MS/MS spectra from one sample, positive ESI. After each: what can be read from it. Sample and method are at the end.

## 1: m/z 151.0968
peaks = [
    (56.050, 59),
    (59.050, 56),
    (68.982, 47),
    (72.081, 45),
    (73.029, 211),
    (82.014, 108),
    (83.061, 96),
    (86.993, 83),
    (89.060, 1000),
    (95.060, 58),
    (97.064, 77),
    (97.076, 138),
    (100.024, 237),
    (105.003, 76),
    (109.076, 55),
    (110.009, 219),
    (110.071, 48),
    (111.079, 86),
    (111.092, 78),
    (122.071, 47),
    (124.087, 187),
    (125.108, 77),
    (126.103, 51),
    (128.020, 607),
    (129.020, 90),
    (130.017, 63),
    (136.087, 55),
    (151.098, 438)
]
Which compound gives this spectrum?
Ion C6H15O4+, likely [M+H]+ of C6H14O4; structure open. RT 1.0 min.

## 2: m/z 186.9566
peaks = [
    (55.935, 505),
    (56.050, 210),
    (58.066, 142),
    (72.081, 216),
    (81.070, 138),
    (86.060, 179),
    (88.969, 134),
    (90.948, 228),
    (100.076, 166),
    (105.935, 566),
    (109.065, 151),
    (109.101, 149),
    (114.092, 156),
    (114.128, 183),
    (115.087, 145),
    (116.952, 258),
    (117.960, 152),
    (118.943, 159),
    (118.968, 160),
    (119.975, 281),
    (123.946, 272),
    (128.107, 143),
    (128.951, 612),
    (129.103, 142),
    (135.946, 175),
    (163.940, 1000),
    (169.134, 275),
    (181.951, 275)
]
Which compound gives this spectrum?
Reads as inorganic or metal-containing ion. (p = 0.80). RT 1.0 min.

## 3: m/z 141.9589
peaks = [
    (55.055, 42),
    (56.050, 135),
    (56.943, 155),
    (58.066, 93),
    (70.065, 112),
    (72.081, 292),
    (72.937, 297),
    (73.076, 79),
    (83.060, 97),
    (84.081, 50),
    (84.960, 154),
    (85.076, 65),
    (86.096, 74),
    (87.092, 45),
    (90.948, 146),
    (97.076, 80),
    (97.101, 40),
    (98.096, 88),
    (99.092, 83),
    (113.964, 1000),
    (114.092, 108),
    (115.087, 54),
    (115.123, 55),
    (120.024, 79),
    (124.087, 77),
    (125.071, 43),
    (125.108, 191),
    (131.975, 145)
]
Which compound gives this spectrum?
Reads as iron adduct ion (FeC3H4NO2+). This scan alone may not settle the call. (p = 0.95). RT 1.1 min.

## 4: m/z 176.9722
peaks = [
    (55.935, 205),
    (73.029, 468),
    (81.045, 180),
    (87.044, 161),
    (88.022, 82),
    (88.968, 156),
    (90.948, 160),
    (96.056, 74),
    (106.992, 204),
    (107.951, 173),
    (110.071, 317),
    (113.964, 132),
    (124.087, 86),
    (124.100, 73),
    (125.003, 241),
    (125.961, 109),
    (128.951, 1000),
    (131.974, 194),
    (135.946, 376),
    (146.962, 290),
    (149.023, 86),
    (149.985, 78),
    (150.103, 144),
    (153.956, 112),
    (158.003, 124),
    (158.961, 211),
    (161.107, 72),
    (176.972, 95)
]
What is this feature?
Reads as inorganic or metal-containing ion. (p = 0.80). RT 1.1 min.

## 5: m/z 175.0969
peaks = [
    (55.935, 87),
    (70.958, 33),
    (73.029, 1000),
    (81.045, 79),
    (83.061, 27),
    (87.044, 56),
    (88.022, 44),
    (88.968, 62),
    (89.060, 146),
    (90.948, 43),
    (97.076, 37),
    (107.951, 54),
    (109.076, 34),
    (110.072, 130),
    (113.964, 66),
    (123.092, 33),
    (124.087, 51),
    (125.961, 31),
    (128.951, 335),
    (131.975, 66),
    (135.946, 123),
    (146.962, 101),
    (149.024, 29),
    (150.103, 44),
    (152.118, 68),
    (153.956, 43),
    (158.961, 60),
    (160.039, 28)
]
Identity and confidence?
Ion C8H15O4+, likely [M+H]+ of C8H14O4; structure open. (p = 0.79). RT 1.1 min.
Peak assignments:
  73.029 C3H5O2+
  87.044 C4H7O2+
  89.060 C4H9O2+

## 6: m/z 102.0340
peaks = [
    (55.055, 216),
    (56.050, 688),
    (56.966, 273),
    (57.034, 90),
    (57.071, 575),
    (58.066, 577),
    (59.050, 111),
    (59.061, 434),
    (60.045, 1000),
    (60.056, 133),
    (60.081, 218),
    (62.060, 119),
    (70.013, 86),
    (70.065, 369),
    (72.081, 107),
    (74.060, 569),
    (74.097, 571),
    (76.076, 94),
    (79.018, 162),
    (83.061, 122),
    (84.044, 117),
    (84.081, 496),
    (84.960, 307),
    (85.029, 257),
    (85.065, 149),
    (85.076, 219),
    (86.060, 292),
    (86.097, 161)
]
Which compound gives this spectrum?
No formula scored well. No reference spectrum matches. RT 1.1 min.

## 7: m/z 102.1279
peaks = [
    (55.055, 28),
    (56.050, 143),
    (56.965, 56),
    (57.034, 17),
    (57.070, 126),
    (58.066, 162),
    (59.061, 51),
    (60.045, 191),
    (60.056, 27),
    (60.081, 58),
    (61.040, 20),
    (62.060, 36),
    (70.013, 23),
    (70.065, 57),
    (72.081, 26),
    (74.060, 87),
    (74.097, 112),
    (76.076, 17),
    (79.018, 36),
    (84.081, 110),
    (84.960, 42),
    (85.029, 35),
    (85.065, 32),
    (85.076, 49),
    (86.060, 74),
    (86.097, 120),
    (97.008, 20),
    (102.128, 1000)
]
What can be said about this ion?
Ion C6H16N+, likely [M+H]+ of C6H15N; structure open. RT 1.2 min.

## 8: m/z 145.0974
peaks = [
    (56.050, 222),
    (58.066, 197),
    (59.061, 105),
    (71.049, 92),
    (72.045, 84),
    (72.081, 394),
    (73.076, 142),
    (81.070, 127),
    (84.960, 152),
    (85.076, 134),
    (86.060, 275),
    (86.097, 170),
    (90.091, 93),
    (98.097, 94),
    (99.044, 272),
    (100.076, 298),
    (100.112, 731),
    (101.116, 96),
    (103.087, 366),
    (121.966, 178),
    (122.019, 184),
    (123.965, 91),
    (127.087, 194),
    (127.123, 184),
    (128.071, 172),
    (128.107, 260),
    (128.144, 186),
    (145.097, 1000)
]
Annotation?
Ion C6H13N2O2+, likely [M+H]+ of C6H12N2O2; structure open. (p = 0.85). RT 1.2 min.
Peak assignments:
  56.050 C3H6N+
  58.066 C3H8N+
  59.061 C2H7N2+
  71.049 C4H7O+
  72.045 C3H6NO+
  72.081 C4H10N+
  73.076 C3H9N2+
  85.076 C4H9N2+
  86.060 C4H8NO+
  86.097 C5H12N+
  90.091 C4H12NO+
  99.044 C5H7O2+
  100.076 C5H10NO+
  103.087 C4H11N2O+
  127.087 C6H11N2O+
  128.071 C6H10NO2+
  145.097 precursor

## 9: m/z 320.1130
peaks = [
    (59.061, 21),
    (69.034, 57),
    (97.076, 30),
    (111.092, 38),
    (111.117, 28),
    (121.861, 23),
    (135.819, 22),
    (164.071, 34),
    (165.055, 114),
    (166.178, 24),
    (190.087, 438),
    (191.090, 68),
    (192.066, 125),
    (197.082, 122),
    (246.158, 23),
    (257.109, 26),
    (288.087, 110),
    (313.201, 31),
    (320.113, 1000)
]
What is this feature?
Ion formula probably C16H18NO6+. (p = 0.75). RT 1.2 min.
Peak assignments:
  69.034 C4H5O+
  164.071 C9H10NO2+
  165.055 C9H9O3+
  190.087 C11H12NO2+
  192.066 C10H10NO3+
  197.082 C10H13O4+
  288.087 C15H14NO5+
  320.113 precursor

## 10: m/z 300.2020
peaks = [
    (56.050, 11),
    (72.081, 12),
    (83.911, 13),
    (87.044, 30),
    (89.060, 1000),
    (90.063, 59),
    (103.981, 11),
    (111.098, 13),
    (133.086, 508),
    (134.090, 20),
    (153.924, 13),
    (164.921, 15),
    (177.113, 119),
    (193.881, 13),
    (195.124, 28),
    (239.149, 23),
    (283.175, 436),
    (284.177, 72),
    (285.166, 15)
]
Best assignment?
Likely Hexaethylene glycol, OCCOCCOCCOCCOCCOCCO (C12H26O7, [M+NH4]+). Class: Organooxygen compounds. (p = 0.81). RT 1.3 min.
Peak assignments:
  89.060 C4H9O2+ from *CCOCCO
  133.086 C6H13O3+ from *CCOCCOCCO
  283.175 C12H27O7+
Structure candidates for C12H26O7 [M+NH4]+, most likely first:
  Hexaethylene glycol, OCCOCCOCCOCCOCCOCCO (0.81)
  none of these (0.19)

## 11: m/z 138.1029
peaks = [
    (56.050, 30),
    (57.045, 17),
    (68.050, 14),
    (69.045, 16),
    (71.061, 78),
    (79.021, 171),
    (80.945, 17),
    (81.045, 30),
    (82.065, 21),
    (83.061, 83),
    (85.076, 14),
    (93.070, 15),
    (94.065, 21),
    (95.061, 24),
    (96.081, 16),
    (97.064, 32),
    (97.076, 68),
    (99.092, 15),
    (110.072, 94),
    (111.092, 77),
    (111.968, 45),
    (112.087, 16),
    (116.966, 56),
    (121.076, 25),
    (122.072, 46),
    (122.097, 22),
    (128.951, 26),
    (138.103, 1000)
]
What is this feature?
Ion formula probably C7H12N3+. The call may need more than this one scan. (p = 0.84). RT 1.3 min.
Peak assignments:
  56.050 C3H6N+
  57.045 C2H5N2+
  68.050 C4H6N+
  69.045 C3H5N2+
  71.061 C3H7N2+
  81.045 C4H5N2+
  82.065 C5H8N+
  83.061 C4H7N2+
  85.076 C4H9N2+
  94.065 C6H8N+
  95.061 C5H7N2+
  96.081 C6H10N+
  97.076 C5H9N2+
  99.092 C5H11N2+
  110.072 C5H8N3+
  111.092 C6H11N2+
  112.087 C5H10N3+
  121.076 C7H9N2+
  122.072 C6H8N3+
  138.103 precursor

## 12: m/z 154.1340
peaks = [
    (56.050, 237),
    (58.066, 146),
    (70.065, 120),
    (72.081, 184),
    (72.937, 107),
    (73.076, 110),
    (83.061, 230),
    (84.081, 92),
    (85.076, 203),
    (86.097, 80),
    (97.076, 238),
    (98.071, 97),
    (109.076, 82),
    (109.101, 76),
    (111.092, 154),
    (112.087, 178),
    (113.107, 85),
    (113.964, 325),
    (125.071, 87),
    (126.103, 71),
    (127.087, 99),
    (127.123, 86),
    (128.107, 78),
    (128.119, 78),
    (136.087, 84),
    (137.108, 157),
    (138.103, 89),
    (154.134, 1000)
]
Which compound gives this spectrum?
Ion C8H16N3+, likely [M+H]+ of C8H15N3; structure open. (p = 0.86). RT 1.3 min.
Peak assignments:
  56.050 C3H6N+
  58.066 C3H8N+
  70.065 C4H8N+
  72.081 C4H10N+
  73.076 C3H9N2+
  83.061 C4H7N2+
  84.081 C5H10N+
  85.076 C4H9N2+
  86.097 C5H12N+
  97.076 C5H9N2+
  98.071 C4H8N3+
  109.076 C6H9N2+
  111.092 C6H11N2+
  112.087 C5H10N3+
  113.107 C6H13N2+
  126.103 C6H12N3+
  127.123 C7H15N2+
  128.119 C6H14N3+
  137.108 C8H13N2+
  138.103 C7H12N3+
  154.134 precursor

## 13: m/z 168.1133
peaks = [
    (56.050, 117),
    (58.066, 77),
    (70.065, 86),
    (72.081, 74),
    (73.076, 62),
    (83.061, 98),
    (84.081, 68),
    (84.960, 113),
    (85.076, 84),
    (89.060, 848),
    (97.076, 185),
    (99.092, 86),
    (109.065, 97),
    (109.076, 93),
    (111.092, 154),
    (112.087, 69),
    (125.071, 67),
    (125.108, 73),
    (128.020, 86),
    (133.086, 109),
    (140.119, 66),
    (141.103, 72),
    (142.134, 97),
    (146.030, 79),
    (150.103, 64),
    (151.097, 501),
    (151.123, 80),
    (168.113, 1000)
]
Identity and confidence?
Ion formula probably C8H14N3O+. RT 1.4 min.

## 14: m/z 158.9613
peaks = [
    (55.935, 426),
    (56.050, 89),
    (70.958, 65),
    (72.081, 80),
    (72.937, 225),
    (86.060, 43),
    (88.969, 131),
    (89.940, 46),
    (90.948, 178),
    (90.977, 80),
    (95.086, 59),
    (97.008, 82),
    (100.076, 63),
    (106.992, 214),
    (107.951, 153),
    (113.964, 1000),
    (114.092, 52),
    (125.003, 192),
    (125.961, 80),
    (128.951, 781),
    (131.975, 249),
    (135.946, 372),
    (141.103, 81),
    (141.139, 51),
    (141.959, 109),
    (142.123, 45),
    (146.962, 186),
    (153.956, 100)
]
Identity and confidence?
Reads as inorganic or metal-containing ion. (p = 0.80). RT 1.4 min.

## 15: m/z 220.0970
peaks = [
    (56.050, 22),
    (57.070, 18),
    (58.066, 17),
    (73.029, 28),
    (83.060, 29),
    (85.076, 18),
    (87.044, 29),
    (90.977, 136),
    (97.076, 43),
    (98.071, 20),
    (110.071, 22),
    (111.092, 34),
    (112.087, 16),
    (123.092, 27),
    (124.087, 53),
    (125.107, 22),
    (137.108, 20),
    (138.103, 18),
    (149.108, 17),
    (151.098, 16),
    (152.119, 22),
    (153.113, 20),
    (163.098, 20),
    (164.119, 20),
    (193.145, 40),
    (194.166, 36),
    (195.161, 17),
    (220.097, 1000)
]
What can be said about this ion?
Ion formula probably C12H14NO3+. This scan alone may not settle the call. RT 1.4 min.

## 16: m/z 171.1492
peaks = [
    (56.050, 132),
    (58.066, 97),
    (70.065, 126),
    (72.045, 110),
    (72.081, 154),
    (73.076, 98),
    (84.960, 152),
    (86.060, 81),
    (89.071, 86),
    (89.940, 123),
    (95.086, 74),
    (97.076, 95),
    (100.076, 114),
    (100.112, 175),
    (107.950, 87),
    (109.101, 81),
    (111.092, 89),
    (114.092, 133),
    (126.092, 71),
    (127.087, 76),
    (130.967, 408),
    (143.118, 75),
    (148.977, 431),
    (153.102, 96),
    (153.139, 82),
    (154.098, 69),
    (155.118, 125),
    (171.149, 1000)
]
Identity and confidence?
Ion C9H19N2O+, likely [M+H]+ of C9H18N2O; structure open. This scan alone may not settle the call. (p = 0.77). RT 1.4 min.
Peak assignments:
  56.050 C3H6N+
  58.066 C3H8N+
  70.065 C4H8N+
  72.045 C3H6NO+
  72.081 C4H10N+
  73.076 C3H9N2+
  86.060 C4H8NO+
  89.071 C3H9N2O+
  95.086 C7H11+
  97.076 C5H9N2+
  100.076 C5H10NO+
  100.112 C6H14N+
  109.101 C8H13+
  111.092 C6H11N2+
  114.092 C6H12NO+
  126.092 C7H12NO+
  127.087 C6H11N2O+
  143.118 C7H15N2O+
  153.139 C9H17N2+
  155.118 C8H15N2O+
  171.149 precursor

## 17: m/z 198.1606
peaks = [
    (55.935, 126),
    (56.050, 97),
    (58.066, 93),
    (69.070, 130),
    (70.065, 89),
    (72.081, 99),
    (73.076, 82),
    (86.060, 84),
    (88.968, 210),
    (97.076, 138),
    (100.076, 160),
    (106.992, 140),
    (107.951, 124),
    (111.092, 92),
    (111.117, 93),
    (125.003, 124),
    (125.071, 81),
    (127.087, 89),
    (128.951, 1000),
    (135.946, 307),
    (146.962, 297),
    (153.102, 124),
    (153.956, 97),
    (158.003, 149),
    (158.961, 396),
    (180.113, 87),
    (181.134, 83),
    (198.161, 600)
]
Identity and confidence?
Mass differences fit C2H7N to 153.102. By mass alone: 153.102 C8H13N2O+, 127.087 C6H11N2O+, 125.071 C6H9N2O+, 111.117 C8H15+, 111.092 C6H11N2+, 100.076 C5H10NO+, 97.076 C5H9N2+, 86.060 C4H8NO+, 73.076 C3H9N2+, 72.081 C4H10N+, 70.065 C4H8N+, 69.070 C5H9+, 58.066 C3H8N+, 56.050 C3H6N+. No formula scored well. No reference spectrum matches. RT 1.4 min.

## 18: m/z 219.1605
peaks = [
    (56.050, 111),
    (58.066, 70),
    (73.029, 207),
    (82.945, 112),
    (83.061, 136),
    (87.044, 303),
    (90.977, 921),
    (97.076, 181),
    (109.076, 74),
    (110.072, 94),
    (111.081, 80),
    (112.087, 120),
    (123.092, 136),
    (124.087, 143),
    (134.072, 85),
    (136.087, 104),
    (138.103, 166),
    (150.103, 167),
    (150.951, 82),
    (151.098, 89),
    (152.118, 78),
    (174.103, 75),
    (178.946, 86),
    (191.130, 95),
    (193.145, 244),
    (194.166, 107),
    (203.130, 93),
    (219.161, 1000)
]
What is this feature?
Mass differences fit C2H4 to 191.130. By mass alone: 174.103 C10H12N3+, 152.118 C8H14N3+, 151.098 C7H11N4+, 150.103 C8H12N3+, 138.103 C7H12N3+, 136.087 C7H10N3+, 134.072 C7H8N3+, 124.087 C6H10N3+, 123.092 C7H11N2+, 112.087 C5H10N3+, 110.072 C5H8N3+, 109.076 C6H9N2+, 97.076 C5H9N2+, 87.044 C4H7O2+, 83.061 C4H7N2+, 73.029 C3H5O2+, 58.066 C3H8N+, 56.050 C3H6N+. No formula scored well. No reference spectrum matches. RT 1.4 min.

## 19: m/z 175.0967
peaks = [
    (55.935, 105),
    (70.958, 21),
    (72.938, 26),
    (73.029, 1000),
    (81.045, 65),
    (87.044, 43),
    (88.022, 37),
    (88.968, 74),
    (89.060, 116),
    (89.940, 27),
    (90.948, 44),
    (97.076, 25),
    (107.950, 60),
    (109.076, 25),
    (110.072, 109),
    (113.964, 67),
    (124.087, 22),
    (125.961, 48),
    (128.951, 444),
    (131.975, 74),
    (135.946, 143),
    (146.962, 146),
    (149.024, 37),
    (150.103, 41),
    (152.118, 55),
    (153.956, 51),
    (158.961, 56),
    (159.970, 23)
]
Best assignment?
Ion C8H15O4+, likely [M+H]+ of C8H14O4; structure open. (p = 0.79). RT 1.5 min.
Peak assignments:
  73.029 C3H5O2+
  87.044 C4H7O2+
  89.060 C4H9O2+

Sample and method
Mass spectrometer: Q Exactive
Study design: Runs include samples, blanks and pooled QC mixes run before, during and after the sequence.
Method: start of sequence
Run type: pooled QC
Data set: Laboratory UC Berkeley Metabolomics
